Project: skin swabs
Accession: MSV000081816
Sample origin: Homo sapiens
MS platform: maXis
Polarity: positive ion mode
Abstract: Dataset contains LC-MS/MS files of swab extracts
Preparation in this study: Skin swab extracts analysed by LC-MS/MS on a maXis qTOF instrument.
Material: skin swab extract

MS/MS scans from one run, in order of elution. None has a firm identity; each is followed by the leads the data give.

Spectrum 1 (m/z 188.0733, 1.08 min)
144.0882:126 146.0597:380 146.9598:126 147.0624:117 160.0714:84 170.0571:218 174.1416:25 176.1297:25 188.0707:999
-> Reads as calcium adduct ion (CaC8H15NNa+). (p = 0.52)

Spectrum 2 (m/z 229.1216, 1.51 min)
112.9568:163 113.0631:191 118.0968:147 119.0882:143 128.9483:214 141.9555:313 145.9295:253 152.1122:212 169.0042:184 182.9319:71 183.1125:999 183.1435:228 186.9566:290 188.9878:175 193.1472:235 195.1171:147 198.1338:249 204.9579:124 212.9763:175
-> Ion formula probably C15H17O2+. A better scan would help confirm this. Much of the strong signal is not assigned to this ion.

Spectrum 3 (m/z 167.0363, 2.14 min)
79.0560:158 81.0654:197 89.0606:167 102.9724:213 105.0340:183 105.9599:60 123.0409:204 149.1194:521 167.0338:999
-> Small ions: 89.0606 C4H9O2+, 79.0560 C6H7+.

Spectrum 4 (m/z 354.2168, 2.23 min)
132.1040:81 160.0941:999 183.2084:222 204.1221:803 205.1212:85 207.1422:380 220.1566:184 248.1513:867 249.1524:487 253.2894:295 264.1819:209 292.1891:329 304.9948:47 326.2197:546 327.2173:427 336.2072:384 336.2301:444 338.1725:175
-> Precursor loses H2O to 336.2072, CO to 326.2197.

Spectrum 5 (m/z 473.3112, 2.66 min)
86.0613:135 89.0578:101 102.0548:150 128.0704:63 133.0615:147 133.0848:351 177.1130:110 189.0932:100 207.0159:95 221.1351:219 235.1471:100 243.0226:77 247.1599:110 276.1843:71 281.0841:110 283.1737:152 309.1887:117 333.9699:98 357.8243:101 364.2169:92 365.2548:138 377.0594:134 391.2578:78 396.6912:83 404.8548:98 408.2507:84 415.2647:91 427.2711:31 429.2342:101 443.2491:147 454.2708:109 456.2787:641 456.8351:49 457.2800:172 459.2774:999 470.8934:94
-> Small ions: 102.0548 C4H8NO2+, 89.0578 C4H9O2+, 86.0613 C4H8NO+.

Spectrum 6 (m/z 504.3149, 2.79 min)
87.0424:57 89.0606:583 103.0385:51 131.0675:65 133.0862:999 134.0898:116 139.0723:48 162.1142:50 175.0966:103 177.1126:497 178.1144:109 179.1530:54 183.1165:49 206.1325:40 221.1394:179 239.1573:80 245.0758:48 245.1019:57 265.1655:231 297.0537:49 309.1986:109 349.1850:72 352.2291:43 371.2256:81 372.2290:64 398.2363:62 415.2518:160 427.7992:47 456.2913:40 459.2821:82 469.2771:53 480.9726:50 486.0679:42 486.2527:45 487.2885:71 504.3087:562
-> Small ions: 103.0385 C4H7O3+, 89.0606 C4H9O2+, 87.0424 C4H7O2+.

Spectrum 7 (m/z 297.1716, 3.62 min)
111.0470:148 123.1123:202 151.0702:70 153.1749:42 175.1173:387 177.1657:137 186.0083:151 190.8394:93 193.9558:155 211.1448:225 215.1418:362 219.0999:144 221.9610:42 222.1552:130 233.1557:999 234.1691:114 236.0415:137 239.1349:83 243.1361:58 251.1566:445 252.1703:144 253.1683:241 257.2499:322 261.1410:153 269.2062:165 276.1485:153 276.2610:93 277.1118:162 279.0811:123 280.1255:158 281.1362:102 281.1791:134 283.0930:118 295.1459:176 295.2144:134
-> Ion formula probably C16H25O5+. A better scan would help confirm this. Much of the strong signal is not assigned to this ion.

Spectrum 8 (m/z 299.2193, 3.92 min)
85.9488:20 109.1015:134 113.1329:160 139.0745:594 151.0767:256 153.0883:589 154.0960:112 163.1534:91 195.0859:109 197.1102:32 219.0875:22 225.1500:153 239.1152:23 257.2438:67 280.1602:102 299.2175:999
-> Small ions: 163.1534 C6H19N4O+, 113.1329 C8H17+.

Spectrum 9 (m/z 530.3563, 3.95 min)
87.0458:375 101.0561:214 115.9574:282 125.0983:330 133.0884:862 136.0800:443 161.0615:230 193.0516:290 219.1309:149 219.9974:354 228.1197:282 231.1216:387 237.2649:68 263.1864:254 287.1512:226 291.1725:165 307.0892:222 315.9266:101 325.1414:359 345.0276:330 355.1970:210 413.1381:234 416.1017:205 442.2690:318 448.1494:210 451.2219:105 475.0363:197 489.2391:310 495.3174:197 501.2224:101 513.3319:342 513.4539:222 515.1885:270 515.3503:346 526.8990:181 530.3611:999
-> Precursor loses NH3 to 513.3319, H2O + NH3 to 495.3174. Small ions: 87.0458 C4H7O2+.

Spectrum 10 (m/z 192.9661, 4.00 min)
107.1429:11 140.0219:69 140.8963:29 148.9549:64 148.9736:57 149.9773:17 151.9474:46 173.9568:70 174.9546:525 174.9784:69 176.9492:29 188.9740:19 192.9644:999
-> Ion formula probably CH7O7P2+. Class: Organic phosphonic acids and derivatives. (p = 0.64).
Chance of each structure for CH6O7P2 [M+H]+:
Oxidronic acid, O=P(O)(O)C(O)P(=O)(O)O (46%)
methyl phosphono hydrogen phosphate, COP(=O)(O)OP(=O)(O)O (5%)
not listed (49%)

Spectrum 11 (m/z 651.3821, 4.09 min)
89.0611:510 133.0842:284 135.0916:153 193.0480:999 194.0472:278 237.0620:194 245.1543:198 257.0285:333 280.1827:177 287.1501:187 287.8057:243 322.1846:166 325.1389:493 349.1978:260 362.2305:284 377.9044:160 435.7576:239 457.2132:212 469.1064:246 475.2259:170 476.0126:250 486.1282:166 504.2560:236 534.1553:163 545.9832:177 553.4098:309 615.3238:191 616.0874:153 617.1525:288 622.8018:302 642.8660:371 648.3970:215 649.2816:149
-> Precursor loses H3PO4 to 553.4098. Small ions: 89.0611 C4H9O2+.

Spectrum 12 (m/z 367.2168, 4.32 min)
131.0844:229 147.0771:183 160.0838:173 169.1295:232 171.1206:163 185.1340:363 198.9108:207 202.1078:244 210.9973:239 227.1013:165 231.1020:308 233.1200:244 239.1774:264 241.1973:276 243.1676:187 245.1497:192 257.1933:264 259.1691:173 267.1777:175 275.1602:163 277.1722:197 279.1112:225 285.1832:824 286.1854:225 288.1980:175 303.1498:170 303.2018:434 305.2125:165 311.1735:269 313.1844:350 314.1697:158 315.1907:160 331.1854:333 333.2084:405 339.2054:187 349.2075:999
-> Ranked ion formulas (unconfirmed): C16H36N2O3PS+ 0.23. Precursor loses H2O to 349.2075, 3 H2O to 313.1844, CH2O2 + H2O to 303.2018.

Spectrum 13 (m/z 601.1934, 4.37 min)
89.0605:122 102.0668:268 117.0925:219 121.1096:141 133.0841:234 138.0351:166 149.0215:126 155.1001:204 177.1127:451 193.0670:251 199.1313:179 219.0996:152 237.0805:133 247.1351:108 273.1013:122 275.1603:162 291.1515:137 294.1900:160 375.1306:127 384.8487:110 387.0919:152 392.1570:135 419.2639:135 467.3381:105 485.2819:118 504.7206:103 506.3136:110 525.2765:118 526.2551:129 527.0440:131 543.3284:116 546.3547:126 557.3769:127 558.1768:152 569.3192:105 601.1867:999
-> Small ions: 117.0925 C6H13O2+, 89.0605 C4H9O2+.

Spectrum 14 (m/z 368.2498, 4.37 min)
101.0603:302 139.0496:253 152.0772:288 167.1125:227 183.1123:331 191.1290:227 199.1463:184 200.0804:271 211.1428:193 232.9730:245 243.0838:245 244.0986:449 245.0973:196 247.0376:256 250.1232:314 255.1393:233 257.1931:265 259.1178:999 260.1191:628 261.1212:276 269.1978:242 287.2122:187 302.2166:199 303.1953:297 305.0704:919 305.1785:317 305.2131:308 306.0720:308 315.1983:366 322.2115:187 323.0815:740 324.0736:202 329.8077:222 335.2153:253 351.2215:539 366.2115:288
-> Precursor loses NH3 to 351.2215.

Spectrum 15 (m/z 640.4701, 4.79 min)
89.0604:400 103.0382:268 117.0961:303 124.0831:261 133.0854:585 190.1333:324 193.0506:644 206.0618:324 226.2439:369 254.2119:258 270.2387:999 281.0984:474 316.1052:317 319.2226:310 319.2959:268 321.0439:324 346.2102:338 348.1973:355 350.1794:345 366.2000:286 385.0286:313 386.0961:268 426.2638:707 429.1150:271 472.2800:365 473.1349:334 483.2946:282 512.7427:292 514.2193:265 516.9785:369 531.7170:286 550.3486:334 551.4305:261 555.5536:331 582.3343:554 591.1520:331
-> Small ions: 103.0382 C4H7O3+, 89.0604 C4H9O2+.

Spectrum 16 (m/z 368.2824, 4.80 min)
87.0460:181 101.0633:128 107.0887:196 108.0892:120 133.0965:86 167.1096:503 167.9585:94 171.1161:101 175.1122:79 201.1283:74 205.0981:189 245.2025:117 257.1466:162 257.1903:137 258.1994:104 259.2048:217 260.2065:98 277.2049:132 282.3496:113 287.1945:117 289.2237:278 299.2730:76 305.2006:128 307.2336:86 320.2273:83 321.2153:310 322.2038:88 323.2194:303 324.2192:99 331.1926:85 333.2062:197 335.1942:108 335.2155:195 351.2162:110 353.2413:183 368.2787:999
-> Ion formula probably C21H38NO4+. A better scan would help confirm this. Much of the strong signal is not assigned to this ion.
